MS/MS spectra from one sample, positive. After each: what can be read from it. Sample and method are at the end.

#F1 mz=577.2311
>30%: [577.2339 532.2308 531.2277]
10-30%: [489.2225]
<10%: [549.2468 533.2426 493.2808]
Ranked ion formulas (unconfirmed): C33H34N2NaO6+ (66% of fragment height). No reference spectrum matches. Elutes at 2.2 min.

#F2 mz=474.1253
>30%: [166.0501 [C8H8NO3+]]
10-30%: [208.0637 194.0478 167.0534 89.0599 [C4H9O2+]]
<10%: [149.0490 133.0861 [C6H13O3+] 127.0406 123.0450 [C7H7O2+] 109.0297 95.0501 [C6H7O+] 85.0293 [C4H5O2+]]
Ion formula probably C19H24NO13+. Another ion of the same compound would help confirm this. Elutes at 2.7 min.

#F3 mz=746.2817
>30%: [147.0441 [C9H7O2+]]
10-30%: [575.5045 437.1952 [C26H29O6+] 184.0757 [C12H10NO+] 177.0570 [C13H7N+•] 95.0865 [C7H11+] 81.0707 [C6H9+]]
<10%: [323.0963 [C12H19O10+] 271.0992 226.9577 195.0049 148.0489]
Ion formula probably C40H44NO13+. Elutes at 4.8 min.

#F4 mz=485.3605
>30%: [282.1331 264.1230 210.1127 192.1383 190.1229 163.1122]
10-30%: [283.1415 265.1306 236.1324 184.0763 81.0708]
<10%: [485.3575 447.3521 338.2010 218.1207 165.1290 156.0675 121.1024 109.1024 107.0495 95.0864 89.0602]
Low-mass fragments fit 163.1122 C11H15O+, 107.0495 C7H7O+, 95.0864 C7H11+, 89.0602 C4H9O2+, 81.0708 C6H9+. No confident formula. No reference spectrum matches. Elutes at 5.5 min.

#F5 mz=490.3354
>30%: [185.0811 [C9H13O4+] 167.0705 [C9H11O3+] 139.0755 [C8H11O2+]]
10-30%: [241.1435 [C13H21O4+] 186.0845 183.0655 [C9H11O4+] 173.1326 [C13H17+]]
<10%: [327.2314 [C22H31O2+ loss of C3H17NO6] 265.1436 [C15H21O4+] 255.2152 227.0917 [C11H15O5+] 209.0810 [C11H13O4+] 184.0716 168.0741 163.0755 [C10H11O2+] 121.0651 [C8H9O+] 95.0857 [C7H11+]]
Ion C25H48NO8+, likely [M+NH4]+ of C25H44O8; structure open. Likely class: Carboxylic acids and derivatives. Elutes at 5.6 min.

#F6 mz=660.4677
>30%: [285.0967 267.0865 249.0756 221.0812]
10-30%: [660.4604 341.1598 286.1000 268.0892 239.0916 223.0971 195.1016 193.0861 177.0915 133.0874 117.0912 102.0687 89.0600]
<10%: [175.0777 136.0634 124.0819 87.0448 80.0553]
Low-mass fragments fit 117.0912 C6H13O2+, 89.0600 C4H9O2+, 87.0448 C4H7O2+. Often a marker: 89.0600 (polyethylene glycol unit); isomers are possible. No confident formula. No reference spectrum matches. Elutes at 5.8 min.

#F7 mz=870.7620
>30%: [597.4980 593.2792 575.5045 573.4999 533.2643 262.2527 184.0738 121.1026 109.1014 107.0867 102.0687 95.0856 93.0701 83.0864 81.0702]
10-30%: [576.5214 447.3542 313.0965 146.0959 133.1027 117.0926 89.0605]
Low-mass fragments fit 146.0959 C10H12N+, 109.1014 C8H13+, 95.0856 C7H11+, 93.0701 C7H9+, 89.0605 C4H9O2+, 83.0864 C6H11+, 81.0702 C6H9+. Often a marker: 89.0605 (polyethylene glycol unit); isomers are possible. No confident formula. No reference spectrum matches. Elutes at 6.4 min.

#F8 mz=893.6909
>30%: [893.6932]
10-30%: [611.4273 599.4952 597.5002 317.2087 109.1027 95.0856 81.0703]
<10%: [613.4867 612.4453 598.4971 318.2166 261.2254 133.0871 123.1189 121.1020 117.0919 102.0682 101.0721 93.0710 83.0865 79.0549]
Low-mass fragments fit 121.1020 C9H13+, 117.0919 C6H13O2+, 95.0856 C7H11+, 81.0703 C6H9+, 79.0549 C6H7+. No confident formula. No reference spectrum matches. Elutes at 6.5 min.

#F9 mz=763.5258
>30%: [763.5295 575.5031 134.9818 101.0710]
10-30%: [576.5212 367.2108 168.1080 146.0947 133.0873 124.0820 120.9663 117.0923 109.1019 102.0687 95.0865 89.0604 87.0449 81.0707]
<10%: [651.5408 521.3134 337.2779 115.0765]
The ion is C42H77NaO8P+. Another ion of the same compound would help confirm this. Elutes at 7.0 min.

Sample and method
Organism or sample type: Zea mays
Mass spectrometer: Q-Exactive
Preparation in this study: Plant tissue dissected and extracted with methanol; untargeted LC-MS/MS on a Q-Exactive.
Extract: methanol
Material: corn plant tissue
Treatment: untreated control
Project: Corn-Bacillus Interaction V
Repository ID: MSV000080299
